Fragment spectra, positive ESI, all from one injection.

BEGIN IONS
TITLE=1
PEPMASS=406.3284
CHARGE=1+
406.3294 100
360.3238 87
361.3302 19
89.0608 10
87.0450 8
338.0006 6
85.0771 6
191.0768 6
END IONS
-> C23H45NNaO3+; most likely C23H45NO3 as [M+Na]+. No structure assigned. This ion alone may not settle the call. (p = 0.73). RT 7.0 min.
Assigned peaks: 406.3294 = C23H45NNaO3+ precursor; 360.3238 = C22H43NNaO+ (loss of CH2O2); 87.0450 = C4H7O2+

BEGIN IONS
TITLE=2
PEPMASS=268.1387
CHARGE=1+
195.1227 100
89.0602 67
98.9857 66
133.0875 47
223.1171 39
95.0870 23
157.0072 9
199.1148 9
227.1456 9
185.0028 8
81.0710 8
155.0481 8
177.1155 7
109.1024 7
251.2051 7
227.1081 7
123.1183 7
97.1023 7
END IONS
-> Tentative composition C10H22NO7+. This spectrum alone may not be enough to confirm it. (p = 0.65). RT 7.0 min.
Assigned peaks: 195.1227 = C8H19O5+ (loss of C2H3NO2); 133.0875 = C6H13O3+ (loss of C4H9NO4); 123.1183 = C9H15+ (loss of CH7NO7); 109.1024 = C8H13+ (loss of C2H9NO7); 97.1023 = C7H13+ (loss of C3H9NO7); 89.0602 = C4H9O2+ (loss of C6H13NO5); 81.0710 = C6H9+ (loss of C4H13NO7)

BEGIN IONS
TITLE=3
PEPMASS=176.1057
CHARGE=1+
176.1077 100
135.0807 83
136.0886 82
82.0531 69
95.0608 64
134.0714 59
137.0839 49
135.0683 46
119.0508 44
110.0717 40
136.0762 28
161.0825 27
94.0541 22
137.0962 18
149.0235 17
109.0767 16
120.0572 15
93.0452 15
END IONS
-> Low-mass fragments fit 134.0714 C7H8N3+, 110.0717 C5H8N3+, 109.0767 C6H9N2+. RT 7.0 min.

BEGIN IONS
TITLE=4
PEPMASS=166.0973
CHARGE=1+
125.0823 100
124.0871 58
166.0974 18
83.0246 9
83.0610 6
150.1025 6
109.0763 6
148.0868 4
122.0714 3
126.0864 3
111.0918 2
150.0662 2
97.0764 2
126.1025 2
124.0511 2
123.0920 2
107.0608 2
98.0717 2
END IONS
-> Tentative composition C8H12N3O+. A better scan would help confirm this. RT 7.0 min.

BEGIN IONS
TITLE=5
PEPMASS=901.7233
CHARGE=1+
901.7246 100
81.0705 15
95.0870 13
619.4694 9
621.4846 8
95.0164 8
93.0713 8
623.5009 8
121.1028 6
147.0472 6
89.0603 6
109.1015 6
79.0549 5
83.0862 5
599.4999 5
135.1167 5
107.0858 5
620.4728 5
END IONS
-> Tentative composition C57H98NaO6+. RT 7.0 min.

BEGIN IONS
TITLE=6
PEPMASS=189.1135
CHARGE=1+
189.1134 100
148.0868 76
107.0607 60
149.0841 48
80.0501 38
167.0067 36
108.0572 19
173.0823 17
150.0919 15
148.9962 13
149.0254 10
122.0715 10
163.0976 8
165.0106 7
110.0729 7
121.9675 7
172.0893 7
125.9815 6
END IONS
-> Tentative composition C10H13N4+. (p = 0.88). RT 7.0 min.
Assigned peaks: 189.1134 = C10H13N4+ precursor; 173.0823 = C9H9N4+ (loss of CH4); 163.0976 = C8H11N4+ (loss of C2H2); 148.0868 = C8H10N3+ (loss of C2H3N); 122.0715 = C6H8N3+ (loss of C4H5N); 107.0607 = C6H7N2+ (loss of C4H6N2); 80.0501 = C5H6N+ (loss of C5H7N3)

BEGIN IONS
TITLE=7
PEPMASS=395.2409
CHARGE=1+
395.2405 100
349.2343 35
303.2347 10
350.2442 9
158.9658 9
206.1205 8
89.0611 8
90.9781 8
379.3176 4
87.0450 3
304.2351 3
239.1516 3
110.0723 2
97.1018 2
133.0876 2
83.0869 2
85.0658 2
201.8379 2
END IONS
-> Tentative composition C20H36NaO6+. RT 7.1 min.

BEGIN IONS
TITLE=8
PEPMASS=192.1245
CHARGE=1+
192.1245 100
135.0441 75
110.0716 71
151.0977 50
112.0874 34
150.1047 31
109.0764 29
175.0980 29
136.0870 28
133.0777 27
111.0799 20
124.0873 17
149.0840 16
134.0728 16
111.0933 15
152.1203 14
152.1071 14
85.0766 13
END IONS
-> Composition C9H14N5+; not identified further. (p = 0.96). RT 7.1 min.
Assigned peaks: 192.1245 = C9H14N5+ precursor; 175.0980 = C9H11N4+ (loss of NH3); 152.1071 = C7H12N4+•; 151.0977 = C7H11N4+ (loss of C2H3N); 136.0870 = C7H10N3+ (loss of C2H4N2); 134.0728 = C7H8N3+ (loss of C2H6N2); 124.0873 = C6H10N3+ (loss of C3H4N2); 112.0874 = C5H10N3+ (loss of C4H4N2); 110.0716 = C5H8N3+ (loss of C4H6N2); 109.0764 = C6H9N2+ (loss of C3H5N3); 85.0766 = C4H9N2+ (loss of C5H5N3)

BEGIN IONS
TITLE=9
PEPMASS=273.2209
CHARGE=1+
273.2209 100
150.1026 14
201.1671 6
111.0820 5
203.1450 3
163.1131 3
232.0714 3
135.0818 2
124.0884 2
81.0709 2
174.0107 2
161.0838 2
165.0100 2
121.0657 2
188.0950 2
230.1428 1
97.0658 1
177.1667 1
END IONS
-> Tentative composition C19H29O+. A better scan would help confirm this. RT 7.1 min.

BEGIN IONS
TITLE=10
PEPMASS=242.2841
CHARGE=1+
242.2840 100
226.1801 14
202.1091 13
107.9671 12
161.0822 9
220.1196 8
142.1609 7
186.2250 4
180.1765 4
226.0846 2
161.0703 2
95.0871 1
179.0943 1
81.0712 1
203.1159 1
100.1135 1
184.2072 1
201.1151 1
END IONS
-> Tentative composition C16H36N+. RT 7.1 min.

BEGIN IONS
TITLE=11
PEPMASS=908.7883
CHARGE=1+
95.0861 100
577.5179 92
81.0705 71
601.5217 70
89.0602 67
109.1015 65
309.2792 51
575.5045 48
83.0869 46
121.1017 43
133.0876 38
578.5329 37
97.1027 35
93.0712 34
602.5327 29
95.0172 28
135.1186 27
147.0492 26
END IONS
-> Low-mass fragments fit 121.1017 C9H13+, 109.1015 C8H13+, 95.0861 C7H11+, 89.0602 C4H9O2+, 81.0705 C6H9+. RT 7.1 min.

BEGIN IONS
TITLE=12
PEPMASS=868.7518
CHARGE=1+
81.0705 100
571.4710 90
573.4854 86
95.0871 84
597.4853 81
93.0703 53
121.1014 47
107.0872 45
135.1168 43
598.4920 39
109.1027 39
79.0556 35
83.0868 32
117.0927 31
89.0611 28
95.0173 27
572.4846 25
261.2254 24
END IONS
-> Low-mass fragments fit 135.1168 C10H15+, 121.1014 C9H13+, 93.0703 C7H9+, 81.0705 C6H9+. RT 7.1 min.

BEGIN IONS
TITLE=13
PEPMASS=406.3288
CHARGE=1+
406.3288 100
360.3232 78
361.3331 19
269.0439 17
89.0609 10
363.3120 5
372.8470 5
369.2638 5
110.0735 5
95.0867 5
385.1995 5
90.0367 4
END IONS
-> Tentative composition C23H45NNaO3+. This ion alone may not settle the call. RT 7.1 min.

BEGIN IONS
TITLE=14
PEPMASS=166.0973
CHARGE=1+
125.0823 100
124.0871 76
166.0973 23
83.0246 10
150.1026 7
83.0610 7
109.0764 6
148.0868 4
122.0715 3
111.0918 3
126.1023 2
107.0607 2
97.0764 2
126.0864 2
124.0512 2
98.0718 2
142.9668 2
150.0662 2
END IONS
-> Tentative composition C8H12N3O+. A better scan would help confirm this. RT 7.1 min.

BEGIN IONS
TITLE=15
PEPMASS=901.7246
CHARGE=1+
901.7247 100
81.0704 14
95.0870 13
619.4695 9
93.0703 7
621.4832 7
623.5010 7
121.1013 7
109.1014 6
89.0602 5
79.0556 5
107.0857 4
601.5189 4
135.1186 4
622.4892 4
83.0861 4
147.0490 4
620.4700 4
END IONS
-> Tentative composition C57H98NaO6+. RT 7.1 min.
Assigned peaks: 901.7247 = C57H98NaO6+ precursor; 623.5010 = C39H68NaO4+; 619.4695 = C39H64NaO4+; 121.1013 = C9H13+; 109.1014 = C8H13+; 107.0857 = C8H11+; 93.0703 = C7H9+; 83.0861 = C6H11+; 81.0704 = C6H9+

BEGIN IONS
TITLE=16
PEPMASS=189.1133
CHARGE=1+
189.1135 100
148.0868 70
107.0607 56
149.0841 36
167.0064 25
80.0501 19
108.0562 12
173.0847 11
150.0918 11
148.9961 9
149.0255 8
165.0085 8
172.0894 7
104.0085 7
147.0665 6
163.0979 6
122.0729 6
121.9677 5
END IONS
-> Tentative composition C10H13N4+. (p = 0.88). RT 7.1 min.
Assigned peaks: 189.1135 = C10H13N4+ precursor; 163.0979 = C8H11N4+ (loss of C2H2); 148.0868 = C8H10N3+ (loss of C2H3N); 147.0665 = C7H7N4+ (loss of C3H6); 108.0562 = C5H6N3+ (loss of C5H7N); 107.0607 = C6H7N2+ (loss of C4H6N2); 80.0501 = C5H6N+ (loss of C5H7N3)

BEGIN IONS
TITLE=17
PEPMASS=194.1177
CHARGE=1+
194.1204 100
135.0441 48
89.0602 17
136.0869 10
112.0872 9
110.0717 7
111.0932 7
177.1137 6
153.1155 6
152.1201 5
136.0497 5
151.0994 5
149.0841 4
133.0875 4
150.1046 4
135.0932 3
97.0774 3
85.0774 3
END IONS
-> Mass differences fit C3H9N to 135.0441. Low-mass fragments fit 136.0869 C7H10N3+, 89.0602 C4H9O2+. Candidate ion formulas, none certain: C11H16NO2+ (score 0.21, explains 46%). RT 7.2 min.

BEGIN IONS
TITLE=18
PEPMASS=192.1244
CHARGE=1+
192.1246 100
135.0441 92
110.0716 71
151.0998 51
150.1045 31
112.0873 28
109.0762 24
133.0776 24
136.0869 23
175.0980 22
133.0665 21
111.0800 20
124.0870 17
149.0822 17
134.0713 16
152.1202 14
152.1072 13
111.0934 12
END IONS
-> Composition C9H14N5+; not identified further. This ion alone may not settle the call. (p = 0.97). RT 7.2 min.
Assigned peaks: 192.1246 = C9H14N5+ precursor; 175.0980 = C9H11N4+ (loss of NH3); 152.1072 = C7H12N4+•; 149.0822 = C7H9N4+ (loss of C2H5N); 136.0869 = C7H10N3+ (loss of C2H4N2); 134.0713 = C7H8N3+ (loss of C2H6N2); 133.0776 = C8H9N2+ (loss of CH5N3); 124.0870 = C6H10N3+ (loss of C3H4N2); 112.0873 = C5H10N3+ (loss of C4H4N2); 110.0716 = C5H8N3+ (loss of C4H6N2); 109.0762 = C6H9N2+ (loss of C3H5N3)

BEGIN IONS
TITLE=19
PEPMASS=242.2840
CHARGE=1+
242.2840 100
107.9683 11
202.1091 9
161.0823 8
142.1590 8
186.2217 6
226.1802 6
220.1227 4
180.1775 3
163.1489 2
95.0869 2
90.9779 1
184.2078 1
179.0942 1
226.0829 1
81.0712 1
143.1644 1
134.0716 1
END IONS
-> Tentative composition C16H36N+. RT 7.2 min.

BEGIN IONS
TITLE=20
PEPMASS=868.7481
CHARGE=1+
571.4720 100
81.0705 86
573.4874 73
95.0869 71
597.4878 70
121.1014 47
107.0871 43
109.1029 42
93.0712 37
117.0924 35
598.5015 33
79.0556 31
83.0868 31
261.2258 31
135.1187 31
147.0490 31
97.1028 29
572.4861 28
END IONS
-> Low-mass fragments fit 121.1014 C9H13+, 81.0705 C6H9+. RT 7.2 min.

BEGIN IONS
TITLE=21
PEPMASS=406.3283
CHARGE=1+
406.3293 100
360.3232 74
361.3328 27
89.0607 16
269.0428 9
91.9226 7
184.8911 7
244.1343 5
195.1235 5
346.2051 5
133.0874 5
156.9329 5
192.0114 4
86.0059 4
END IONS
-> Mass differences fit CH2O2 to 360.3232. Candidate ion formulas, none certain: C20H44N3O5+ (score 0.67, explains 54%). Top candidate: [M+H]+ of C20H43N3O5. If C20H44N3O5+: fragments: 360.3232 C19H42N3O3+, 195.1235 C8H19O5+. RT 7.2 min.

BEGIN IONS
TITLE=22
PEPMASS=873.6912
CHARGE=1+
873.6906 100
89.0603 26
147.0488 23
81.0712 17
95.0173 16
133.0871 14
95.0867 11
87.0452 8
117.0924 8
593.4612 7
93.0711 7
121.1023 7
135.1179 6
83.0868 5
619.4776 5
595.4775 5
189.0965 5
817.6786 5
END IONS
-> Low-mass fragments fit 135.1179 C10H15+, 133.0871 C6H13O3+, 121.1023 C9H13+, 95.0867 C7H11+, 93.0711 C7H9+, 89.0603 C4H9O2+, 87.0452 C4H7O2+. RT 7.2 min.

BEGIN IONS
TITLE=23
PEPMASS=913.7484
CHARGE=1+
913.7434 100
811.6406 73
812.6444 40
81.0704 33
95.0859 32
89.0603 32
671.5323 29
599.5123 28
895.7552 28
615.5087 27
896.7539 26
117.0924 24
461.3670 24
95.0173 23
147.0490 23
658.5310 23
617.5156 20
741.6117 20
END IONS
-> Low-mass fragments fit 95.0859 C7H11+, 89.0603 C4H9O2+, 81.0704 C6H9+. RT 7.2 min.

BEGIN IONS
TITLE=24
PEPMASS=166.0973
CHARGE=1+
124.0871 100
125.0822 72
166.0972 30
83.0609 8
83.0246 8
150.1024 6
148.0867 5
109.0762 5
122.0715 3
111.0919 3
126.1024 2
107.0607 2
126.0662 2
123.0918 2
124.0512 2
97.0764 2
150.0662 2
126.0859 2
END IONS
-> C8H12N3O+; most likely C8H11N3O as [M+H]+. No structure assigned. (p = 0.88). RT 7.2 min.
Structure candidates for C8H11N3O [M+H]+, most likely first: N-(2,5-dimethylpyrimidin-4-yl)acetamide, CC(=O)Nc1nc(C)ncc1C (in silico): 0.09; CC(=O)Nc1cnc(C)nc1C (in silico): 0.04; CC(=O)Nc1nc(C)cnc1C (in silico): 0.04; other: 0.83
Assigned peaks: 166.0972 = C8H12N3O+ precursor; 148.0867 = C8H10N3+ (loss of H2O); 124.0871 = C6H10N3+ (loss of C2H2O); 109.0762 = C6H9N2+ (loss of C2H3NO); 83.0609 = C4H7N2+ (loss of C4H5NO); 83.0246 = C3H3N2O+ (loss of C5H9N)

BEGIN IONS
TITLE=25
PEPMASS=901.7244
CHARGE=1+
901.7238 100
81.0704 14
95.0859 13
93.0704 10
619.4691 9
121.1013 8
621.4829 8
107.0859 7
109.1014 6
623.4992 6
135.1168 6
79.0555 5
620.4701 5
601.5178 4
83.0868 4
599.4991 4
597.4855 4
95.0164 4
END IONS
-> Low-mass fragments fit 135.1168 C10H15+, 121.1013 C9H13+, 109.1014 C8H13+, 107.0859 C8H11+, 95.0859 C7H11+, 93.0704 C7H9+, 81.0704 C6H9+. RT 7.2 min.

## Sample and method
Source given for the study: environmental samples
Instrument: Q-Exactive
Preparation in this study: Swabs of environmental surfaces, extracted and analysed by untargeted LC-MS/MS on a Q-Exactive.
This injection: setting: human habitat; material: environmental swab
Study: MS Human Habitat Group 2
Keywords: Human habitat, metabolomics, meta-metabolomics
